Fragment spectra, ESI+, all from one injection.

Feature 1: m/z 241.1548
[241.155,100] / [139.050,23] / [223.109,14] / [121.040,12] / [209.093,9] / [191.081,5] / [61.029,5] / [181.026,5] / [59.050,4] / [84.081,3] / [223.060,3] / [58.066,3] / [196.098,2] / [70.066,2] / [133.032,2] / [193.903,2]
Tentative composition C12H21N2O3+. Confidence 0.68. Observed at 0.4 min.
Fragment ions: 241.155 = C12H21N2O3+ (precursor); 196.098 = C10H14NO3+ (loss of C2H7N); 139.050 = C6H7N2O2+; 121.040 = C6H5N2O+; 84.081 = C5H10N+; 70.066 = C4H8N+; 61.029 = C2H5O2+; 59.050 = C3H7O+; 58.066 = C3H8N+

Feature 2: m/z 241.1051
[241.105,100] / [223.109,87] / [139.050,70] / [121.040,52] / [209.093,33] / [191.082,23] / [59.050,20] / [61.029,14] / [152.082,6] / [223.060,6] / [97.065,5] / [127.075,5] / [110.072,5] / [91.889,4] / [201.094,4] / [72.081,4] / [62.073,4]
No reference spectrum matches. Formula: undetermined. Fragments with one fitting formula: 152.082 C7H10N3O+, 127.075 C7H11O2+, 110.072 C5H8N3+, 97.065 C6H9O+, 61.029 C2H5O2+, 59.050 C3H7O+. Observed at 0.4 min.

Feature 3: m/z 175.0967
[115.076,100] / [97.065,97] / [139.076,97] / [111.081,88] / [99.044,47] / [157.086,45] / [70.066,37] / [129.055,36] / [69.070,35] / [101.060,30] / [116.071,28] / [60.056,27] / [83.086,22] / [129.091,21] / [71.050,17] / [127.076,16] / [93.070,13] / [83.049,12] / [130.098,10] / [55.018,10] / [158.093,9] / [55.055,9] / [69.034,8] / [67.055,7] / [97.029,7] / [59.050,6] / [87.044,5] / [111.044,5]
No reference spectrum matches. Formula: undetermined. Mass differences fit H2O to 157.086, 2 H2O to 139.076, C2H4O2 to 115.076, CH2O2 + H2O to 111.081. Fragments with one fitting formula: 157.086 C8H13O3+, 130.098 C5H12N3O+, 129.091 C7H13O2+, 129.055 C6H9O3+, 127.076 C7H11O2+, 116.071 C5H10NO2+, 115.076 C6H11O2+, 111.081 C7H11O+, 101.060 C5H9O2+, 99.044 C5H7O2+, 97.065 C6H9O+, 87.044 C4H7O2+, 83.086 C6H11+, 83.049 C5H7O+, 71.050 C4H7O+, 70.066 C4H8N+, 69.070 C5H9+, 69.034 C4H5O+, 67.055 C5H7+. Often a marker: 70.066 (proline immonium); isomers are possible. Observed at 0.5 min.

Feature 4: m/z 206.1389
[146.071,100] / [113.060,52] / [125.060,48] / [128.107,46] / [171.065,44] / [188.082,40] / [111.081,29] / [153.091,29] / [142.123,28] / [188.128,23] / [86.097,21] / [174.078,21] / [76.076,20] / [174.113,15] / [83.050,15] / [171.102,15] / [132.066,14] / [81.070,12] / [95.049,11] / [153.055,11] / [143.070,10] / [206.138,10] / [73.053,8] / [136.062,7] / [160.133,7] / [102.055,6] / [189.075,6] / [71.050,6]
C9H20NO4+; most likely C9H19NO4 as [M+H]+. No structure assigned. Confidence 0.89. Observed at 0.5 min.
Candidates for C9H19NO4 [M+H]+, with the chance of each: 7% CC(C)CC(NC(C)C(O)O)C(=O)O; 6% CCC(C)C(NC(C)C(O)O)C(=O)O; 87% something else
Fragment ions: 206.138 = C9H20NO4+ (precursor); 188.128 = C9H18NO3+ (loss of H2O); 174.113 = C8H16NO3+ (loss of CH4O); 171.102 = C9H15O3+ (loss of H2O + NH3); 160.133 = C8H18NO2+ (loss of CH2O2); 153.091 = C9H13O2+ (loss of 2 H2O + NH3); 143.070 = C7H11O3+ (loss of C2H9NO); 142.123 = C8H16NO+ (loss of CH2O2 + H2O); 132.066 = C5H10NO3+ (loss of C4H10O); 128.107 = C7H14NO+ (loss of C2H6O3); 125.060 = C7H9O2+ (loss of C2H11NO2); 113.060 = C6H9O2+ (loss of C3H11NO2); 111.081 = C7H11O+ (loss of C2H9NO3); 102.055 = C4H8NO2+; 95.049 = C6H7O+; 86.097 = C5H12N+; 83.050 = C5H7O+; 81.070 = C6H9+; 76.076 = C3H10NO+; 71.050 = C4H7O+

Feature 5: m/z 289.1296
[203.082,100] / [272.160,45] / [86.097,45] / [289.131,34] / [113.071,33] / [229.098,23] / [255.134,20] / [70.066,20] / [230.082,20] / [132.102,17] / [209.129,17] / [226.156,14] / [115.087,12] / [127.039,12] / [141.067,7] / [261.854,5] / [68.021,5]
C14H17N4O3+; most likely C14H16N4O3 as [M+H]+. No structure assigned. This scan alone may not settle the call. Confidence 0.76. Observed at 0.5 min.
Fragment ions: 289.131 = C14H17N4O3+ (precursor); 230.082 = C13H12NO3+ (loss of CH5N3); 229.098 = C13H13N2O2+ (loss of CH4N2O); 203.082 = C11H11N2O2+ (loss of C3H6N2O); 141.067 = C6H9N2O2+; 127.039 = C6H7O3+; 115.087 = C5H11N2O+; 113.071 = C5H9N2O+; 86.097 = C5H12N+; 70.066 = C4H8N+

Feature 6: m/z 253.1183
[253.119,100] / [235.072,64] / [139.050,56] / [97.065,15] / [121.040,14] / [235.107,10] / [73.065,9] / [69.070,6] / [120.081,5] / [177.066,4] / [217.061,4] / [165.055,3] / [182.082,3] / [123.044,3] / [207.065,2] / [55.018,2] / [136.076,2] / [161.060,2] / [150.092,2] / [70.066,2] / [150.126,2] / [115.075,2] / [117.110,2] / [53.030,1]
C12H17N2O4+; most likely C12H16N2O4 as [M+H]+. No structure assigned. Confidence 0.94. Observed at 0.5 min.
Fragment ions: 253.119 = C12H17N2O4+ (precursor); 235.107 = C12H15N2O3+ (loss of H2O); 182.082 = C9H12NO3+ (loss of C3H5NO); 177.066 = C9H9N2O2+ (loss of C3H8O2); 165.055 = C9H9O3+ (loss of C3H8N2O); 139.050 = C6H7N2O2+; 121.040 = C6H5N2O+; 120.081 = C8H10N+; 97.065 = C6H9O+; 73.065 = C4H9O+; 69.070 = C5H9+

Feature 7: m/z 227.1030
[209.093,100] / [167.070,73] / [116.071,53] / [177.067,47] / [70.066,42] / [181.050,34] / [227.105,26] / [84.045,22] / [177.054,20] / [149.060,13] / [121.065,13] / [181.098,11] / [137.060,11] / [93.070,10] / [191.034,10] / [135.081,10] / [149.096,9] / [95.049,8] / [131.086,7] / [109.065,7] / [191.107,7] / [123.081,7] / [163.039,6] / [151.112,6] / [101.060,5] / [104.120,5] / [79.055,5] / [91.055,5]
C10H15N2O4+; most likely C10H14N2O4 as [M+H]+. No structure assigned. Class: Carboxylic acids and derivatives. Confidence 0.84. Observed at 0.5 min.
Candidates for C10H14N2O4 [M+H]+, with the chance of each: 16% PyroGlu-Pro, O=C1CCC(C(=O)N2CCCC2C(=O)O)N1; 84% something else
Fragment ions: 227.105 = C10H15N2O4+ (precursor); 181.050 = C9H9O4+ (loss of CH6N2); 167.070 = C9H11O3+ (loss of CH4N2O); 163.039 = C9H7O3+ (loss of CH8N2O); 149.060 = C9H9O2+ (loss of CH6N2O2); 137.060 = C8H9O2+ (loss of C2H6N2O2); 135.081 = C9H11O+ (loss of CH4N2O3); 121.065 = C8H9O+; 116.071 = C5H10NO2+; 109.065 = C7H9O+; 101.060 = C5H9O2+; 95.049 = C6H7O+; 93.070 = C7H9+; 91.055 = C7H7+; 84.045 = C4H6NO+; 79.055 = C6H7+; 70.066 = C4H8N+

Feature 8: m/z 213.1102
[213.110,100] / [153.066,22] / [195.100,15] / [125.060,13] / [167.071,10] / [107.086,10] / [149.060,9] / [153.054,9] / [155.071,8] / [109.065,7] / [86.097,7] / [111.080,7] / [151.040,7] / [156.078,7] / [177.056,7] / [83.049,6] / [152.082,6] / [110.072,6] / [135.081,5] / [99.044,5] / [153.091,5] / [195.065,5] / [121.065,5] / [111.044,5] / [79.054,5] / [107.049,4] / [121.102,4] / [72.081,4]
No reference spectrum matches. Formula: undetermined. Mass differences fit H2O to 195.100. Fragments with one fitting formula: 167.071 C9H11O3+, 155.071 C8H11O3+, 153.066 C7H9N2O2+, 152.082 C7H10N3O+, 111.080 C7H11O+, 110.072 C5H8N3+, 107.086 C8H11+, 72.081 C4H10N+. Often a marker: 110.072 (histidine immonium); isomers are possible. Observed at 0.5 min.

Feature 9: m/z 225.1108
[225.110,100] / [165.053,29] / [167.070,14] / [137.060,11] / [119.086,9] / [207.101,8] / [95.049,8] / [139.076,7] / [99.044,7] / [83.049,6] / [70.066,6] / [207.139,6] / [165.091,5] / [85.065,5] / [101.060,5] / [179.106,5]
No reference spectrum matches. Formula: undetermined. Mass differences fit H2O to 207.101, CH2O2 to 179.106. Fragments with one fitting formula: 167.070 C9H11O3+, 165.091 C10H13O2+, 137.060 C8H9O2+, 119.086 C9H11+, 101.060 C5H9O2+, 99.044 C5H7O2+, 95.049 C6H7O+, 85.065 C5H9O+, 83.049 C5H7O+. Observed at 0.5 min.

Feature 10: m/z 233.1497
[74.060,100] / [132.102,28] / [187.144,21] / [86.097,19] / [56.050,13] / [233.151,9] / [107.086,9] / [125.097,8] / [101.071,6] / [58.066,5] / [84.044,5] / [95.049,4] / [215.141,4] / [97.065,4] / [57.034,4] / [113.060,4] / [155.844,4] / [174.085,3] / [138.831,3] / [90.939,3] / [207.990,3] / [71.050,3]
C10H21N2O4+; most likely C10H20N2O4 as [M+H]+. No structure assigned. Class: Carboxylic acids and derivatives. Confidence 0.97. Observed at 0.5 min.
Candidates for C10H20N2O4 [M+H]+, with the chance of each: 30% Threonylleucine, CC(C)CC(NC(=O)C(N)C(C)O)C(=O)O; 10% Thr-Ile, CCC(C)C(NC(=O)C(N)C(C)O)C(=O)O; 60% something else
Fragment ions: 233.151 = C10H21N2O4+ (precursor); 187.144 = C9H19N2O2+ (loss of CH2O2); 132.102 = C6H14NO2+; 125.097 = C8H13O+; 107.086 = C8H11+; 101.071 = C4H9N2O+; 97.065 = C6H9O+; 95.049 = C6H7O+; 86.097 = C5H12N+; 84.044 = C4H6NO+; 74.060 = C3H8NO+; 58.066 = C3H8N+; 56.050 = C3H6N+

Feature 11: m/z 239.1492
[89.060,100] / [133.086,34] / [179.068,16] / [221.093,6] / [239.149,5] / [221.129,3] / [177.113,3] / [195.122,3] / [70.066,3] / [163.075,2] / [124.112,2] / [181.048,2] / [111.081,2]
[M+H]+ of C10H22O6, probably pentaethylene glycol, OCCOCCOCCOCCOCCO. Class: Organooxygen compounds. Confidence 0.82. Observed at 0.6 min.
Candidates for C10H22O6 [M+H]+, with the chance of each: 82% pentaethylene glycol, OCCOCCOCCOCCOCCO; 18% something else
Fragment ions: 239.149 = C10H23O6+ (precursor); 133.086 = C6H13O3+ (piece *CCOCCOCCO); 89.060 = C4H9O2+ (piece *CCOCCO)

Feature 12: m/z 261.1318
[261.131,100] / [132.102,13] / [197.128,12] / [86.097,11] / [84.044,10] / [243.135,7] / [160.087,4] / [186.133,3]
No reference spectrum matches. Formula: undetermined. Fragments with one fitting formula: 86.097 C5H12N+, 84.044 C4H6NO+. Often a marker: 86.097 (leucine or isoleucine immonium), 84.044 (glutamate or glutamine fragment); isomers are possible. Observed at 0.6 min.

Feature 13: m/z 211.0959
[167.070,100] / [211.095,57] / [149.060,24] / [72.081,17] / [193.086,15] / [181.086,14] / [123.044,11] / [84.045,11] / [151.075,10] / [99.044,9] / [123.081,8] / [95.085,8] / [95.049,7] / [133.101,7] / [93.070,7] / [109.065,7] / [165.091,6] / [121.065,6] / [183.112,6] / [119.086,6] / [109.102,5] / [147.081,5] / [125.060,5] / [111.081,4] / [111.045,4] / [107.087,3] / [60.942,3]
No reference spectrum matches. Formula: undetermined. Mass differences fit H2O to 193.086, CH2O to 181.086. Fragments with one fitting formula: 167.070 C9H11O3+, 133.101 C10H13+, 123.044 C7H7O2+, 121.065 C8H9O+, 119.086 C9H11+, 109.102 C8H13+, 109.065 C7H9O+, 99.044 C5H7O2+, 95.085 C7H11+, 95.049 C6H7O+, 93.070 C7H9+, 72.081 C4H10N+. Observed at 0.6 min.

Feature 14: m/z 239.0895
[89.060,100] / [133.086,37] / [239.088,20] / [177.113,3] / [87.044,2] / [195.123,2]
C10H16NaO5+; most likely C10H16O5 as [M+Na]+. No structure assigned. This scan alone may not settle the call. Confidence 0.83. Observed at 0.7 min.
Fragment ions: 239.088 = C10H16NaO5+ (precursor); 133.086 = C6H13O3+; 89.060 = C4H9O2+

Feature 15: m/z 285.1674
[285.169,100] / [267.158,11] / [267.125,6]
Tentative composition C13H26NaO5+. Confidence 0.85. Observed at 0.9 min.
Fragment ions: 285.169 = C13H26NaO5+ (precursor); 267.158 = C13H24NaO4+ (loss of H2O)

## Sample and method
Source: Homo sapiens
Mass spectrometer: Q Exactive
Material: skin swab
Study: Pharm vs Control Skin study
Repository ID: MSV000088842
